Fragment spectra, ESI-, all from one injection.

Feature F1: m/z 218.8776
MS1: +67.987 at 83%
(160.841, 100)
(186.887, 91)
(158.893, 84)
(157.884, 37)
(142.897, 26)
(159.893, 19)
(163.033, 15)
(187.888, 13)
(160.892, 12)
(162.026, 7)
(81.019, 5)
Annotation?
Likely inorganic or metal-containing ion. (p = 0.80). It comes off at 2176 s. Energy setting: 21.5.

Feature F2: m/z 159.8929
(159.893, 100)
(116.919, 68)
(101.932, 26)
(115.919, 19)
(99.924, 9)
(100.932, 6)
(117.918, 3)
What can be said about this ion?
Likely inorganic or metal-containing ion. (p = 0.80) The spectrum may be mixed. It comes off at 2174 s. Energy setting: 21.5.

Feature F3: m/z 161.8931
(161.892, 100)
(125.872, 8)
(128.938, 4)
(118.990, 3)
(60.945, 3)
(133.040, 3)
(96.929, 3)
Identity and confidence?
Likely inorganic or metal-containing ion. (p = 0.65) The spectrum may be mixed. It comes off at 2175 s. Energy setting: 21.5.

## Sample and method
Sample origin: Solanum lycopersicum
Mass spectrometer: Thermo Q Exactive Plus Orbitrap
Material: roots
Treatment: control (no waterlogging)
Extract: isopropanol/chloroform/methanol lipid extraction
Strain: Moneymaker
Method: C30 reversed phase, negative mode
This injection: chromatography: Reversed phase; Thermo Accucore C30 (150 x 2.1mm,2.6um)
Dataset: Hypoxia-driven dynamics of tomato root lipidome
